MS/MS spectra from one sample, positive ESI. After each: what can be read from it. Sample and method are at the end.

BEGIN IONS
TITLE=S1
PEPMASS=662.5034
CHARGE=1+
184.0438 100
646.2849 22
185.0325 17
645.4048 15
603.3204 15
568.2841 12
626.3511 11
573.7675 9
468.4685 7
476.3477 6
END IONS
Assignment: Tentative formulas, best first: C36H74NO5P2+ (score 0.11, explains 42%). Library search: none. RT = 50.2 min

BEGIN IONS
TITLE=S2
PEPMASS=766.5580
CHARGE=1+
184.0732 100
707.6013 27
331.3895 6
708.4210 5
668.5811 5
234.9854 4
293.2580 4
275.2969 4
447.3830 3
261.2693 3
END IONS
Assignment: Tentative composition C40H81NO10P+. Confidence 0.55. RT = 53.1 min.
Peak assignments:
  668.5811 C40H78NO6+ loss of H3PO4
  234.9854 C3H8O10P+
  184.0732 C5H15NO4P+

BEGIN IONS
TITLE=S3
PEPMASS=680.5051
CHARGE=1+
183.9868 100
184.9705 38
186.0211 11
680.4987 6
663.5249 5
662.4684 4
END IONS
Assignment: Reads as inorganic or metal-containing ion. Confidence 0.65. RT = 46.7 min

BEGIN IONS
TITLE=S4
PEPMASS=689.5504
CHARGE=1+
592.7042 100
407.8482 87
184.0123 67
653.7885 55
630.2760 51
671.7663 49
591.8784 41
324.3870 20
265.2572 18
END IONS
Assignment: Reads as inorganic or metal-containing ion. Confidence 0.65. RT = 49.4 min

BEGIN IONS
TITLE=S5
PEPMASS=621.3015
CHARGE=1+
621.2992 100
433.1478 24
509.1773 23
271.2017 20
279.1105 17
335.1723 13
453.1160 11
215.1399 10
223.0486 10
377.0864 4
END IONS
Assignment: Tentative formulas, best first: C31H45N2O11+ (score 0.12, explains 93%). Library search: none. RT = 46.9 min

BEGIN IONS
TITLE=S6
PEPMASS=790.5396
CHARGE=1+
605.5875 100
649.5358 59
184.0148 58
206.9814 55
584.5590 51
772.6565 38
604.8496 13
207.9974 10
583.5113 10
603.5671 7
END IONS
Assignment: Tentative composition C45H77NO8P+. RT = 52.1 min

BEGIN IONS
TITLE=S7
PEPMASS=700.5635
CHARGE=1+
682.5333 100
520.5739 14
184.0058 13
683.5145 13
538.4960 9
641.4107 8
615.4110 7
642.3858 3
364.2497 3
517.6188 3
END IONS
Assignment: Tentative formulas, best first: C40H79NO6P+ (score 0.12, explains 33%). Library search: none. RT = 42.1 min

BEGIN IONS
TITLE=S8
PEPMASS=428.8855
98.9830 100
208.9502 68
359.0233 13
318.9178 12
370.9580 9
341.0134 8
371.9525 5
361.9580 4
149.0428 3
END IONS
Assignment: Reads as inorganic or metal-containing ion. Confidence 0.80. RT = 41.7 min

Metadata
Source: Homo sapiens
MS platform: LTQ Orbitrap Velos
Sample metadata: material: cultured lung cells, lipid extract; extract: MPLEx chloroform/methanol, organic phase (lipids); method: lipidomics LC-MS/MS, positive mode, C18 column, LTQ Orbitrap Velos; strain: Calu-3; time: 7 h; treatment: pandemic H1N1 influenza virus (Cal04)
Dataset: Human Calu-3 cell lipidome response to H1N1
Keywords: omics, lipidomics, H7N9
MassIVE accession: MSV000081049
